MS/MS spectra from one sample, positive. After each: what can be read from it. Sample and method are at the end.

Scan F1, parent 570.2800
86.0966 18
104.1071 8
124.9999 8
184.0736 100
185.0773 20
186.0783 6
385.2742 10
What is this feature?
Tentatively the lipid LPS 22:6 (C28H44NO9P, [M+H]+). A better scan would help confirm this. Confidence 0.51. RT = 356 s.
Annotated peaks: 86.0966: C5H12N+ | 104.1071: C5H14NO+ | 124.9999: C2H6O4P+ | 184.0736: C5H15NO4P+ | 385.2742: C25H37O3+

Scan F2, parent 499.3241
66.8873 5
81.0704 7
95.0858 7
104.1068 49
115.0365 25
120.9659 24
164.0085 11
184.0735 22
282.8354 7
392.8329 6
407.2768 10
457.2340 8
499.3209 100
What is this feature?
Small ions: 104.1068 C5H14NO+, 95.0858 C7H11+, 81.0704 C6H9+. Formula: undetermined. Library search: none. RT = 354 s

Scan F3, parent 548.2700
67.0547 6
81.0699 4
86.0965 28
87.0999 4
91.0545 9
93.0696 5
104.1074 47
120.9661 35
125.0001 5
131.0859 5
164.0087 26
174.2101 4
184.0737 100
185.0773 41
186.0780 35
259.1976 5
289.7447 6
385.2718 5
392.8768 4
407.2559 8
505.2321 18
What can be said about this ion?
Small ions: 104.1074 C5H14NO+, 91.0545 C7H7+, 86.0965 C5H12N+, 67.0547 C5H7+. Formula: undetermined. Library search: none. RT = 357 s

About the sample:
Organism: Mus musculus
Acquired on: Q Exactive
Sample metadata: material: ileum; method: reverse phase C18, positive ESI, Q Exactive; extract: methanol-water (1:1)
Title: ABX 3D Mouse Plates 1-16
